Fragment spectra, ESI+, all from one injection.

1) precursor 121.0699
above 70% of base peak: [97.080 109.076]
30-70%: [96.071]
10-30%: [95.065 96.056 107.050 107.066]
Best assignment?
No confident match or formula. RT 15 s.

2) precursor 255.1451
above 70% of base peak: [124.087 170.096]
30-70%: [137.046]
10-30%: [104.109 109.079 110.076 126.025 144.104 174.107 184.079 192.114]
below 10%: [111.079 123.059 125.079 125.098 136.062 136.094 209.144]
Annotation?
Best ion formula, uncertain: C11H19N4O3+. Some main peaks are unassigned, so the spectrum may be mixed. RT 19 s.

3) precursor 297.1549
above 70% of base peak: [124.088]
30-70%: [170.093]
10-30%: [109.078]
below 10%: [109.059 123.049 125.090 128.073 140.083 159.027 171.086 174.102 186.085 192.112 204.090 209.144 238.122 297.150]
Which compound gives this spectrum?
Ion C13H21N4O4+, likely [M+H]+ of C13H20N4O4; structure open. Class: Carboxylic acids and derivatives. (p = 0.76). RT 22 s.
Fragment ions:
- 192.112 C10H14N3O+ (loss of C3H7NO3)
Chance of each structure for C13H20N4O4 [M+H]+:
- CC(=O)NCCCC(=O)NC(Cc1cncn1C)C(=O)O (in silico): 0.12
- something else: 0.88

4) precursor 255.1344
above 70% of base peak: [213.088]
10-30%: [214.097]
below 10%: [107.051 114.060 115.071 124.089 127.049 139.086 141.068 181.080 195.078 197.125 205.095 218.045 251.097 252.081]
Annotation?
Mass differences fit C3H6 to 213.088. Candidate ion formulas, none certain: C10H24O5P+, score 0.12. RT 175 s.

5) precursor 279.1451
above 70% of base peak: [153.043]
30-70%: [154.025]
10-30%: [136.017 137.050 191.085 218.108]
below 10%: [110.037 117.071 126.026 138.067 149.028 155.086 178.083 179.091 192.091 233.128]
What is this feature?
Candidate ion formulas, none certain: C13H19N4O3+, score 0.19. RT 216 s.

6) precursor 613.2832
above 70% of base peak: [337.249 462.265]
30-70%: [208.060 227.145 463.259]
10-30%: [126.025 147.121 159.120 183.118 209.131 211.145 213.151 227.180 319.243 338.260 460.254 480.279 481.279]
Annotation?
Best ion formula, uncertain: C26H49N2O10S2+. (p = 0.59). RT 224 s.
Fragment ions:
- 159.120 C9H19S+
- 208.060 C10H10NO4+
- 211.145 C11H19N2O2+
- 227.145 C13H23OS+
- 227.180 C17H23+
Chance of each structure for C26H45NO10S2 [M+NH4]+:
- 3-Sulfocholyltaurine, CC(CCC(=O)NCCS(=O)(=O)O)C1CCC2C3C(O)CC4CC(OS(=O)(=O)O)CCC4(C)C3CC(O)C12C: 0.36
- CC(CCC(=O)NCCS(=O)(=O)O)C1CCC2C3C(OS(=O)(=O)O)CC4CC(O)CCC4(C)C3CC(O)C12C: 0.08
- something else: 0.56

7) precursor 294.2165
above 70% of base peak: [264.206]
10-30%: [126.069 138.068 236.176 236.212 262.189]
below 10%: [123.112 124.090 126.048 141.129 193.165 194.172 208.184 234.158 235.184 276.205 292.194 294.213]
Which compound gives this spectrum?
Mass differences fit CH2O to 264.206. Candidate ion formulas, none certain: C16H28N3O2+, score 0.84. The first would be C16H27N3O2 as [M+H]+. Under C16H28N3O2+: main product ions: 276.205 C16H26N3O+, 264.206 C15H26N3O+, 262.189 C15H24N3O+, 236.212 C14H26N3+, 236.176 C13H22N3O+. RT 271 s.

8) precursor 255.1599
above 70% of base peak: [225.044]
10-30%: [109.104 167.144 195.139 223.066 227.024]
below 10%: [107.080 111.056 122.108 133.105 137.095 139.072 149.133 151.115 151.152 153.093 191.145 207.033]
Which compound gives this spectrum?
Best ion formula, uncertain: C14H23O4+. This scan alone may not settle the call. Some main peaks are unassigned, so the spectrum may be mixed. RT 285 s.

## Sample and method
Source given for the study: animalia
Acquired on: maXis
Preparation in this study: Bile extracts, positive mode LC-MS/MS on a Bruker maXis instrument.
Method: positive mode LC-MS/MS, maXis
Material: bile
Data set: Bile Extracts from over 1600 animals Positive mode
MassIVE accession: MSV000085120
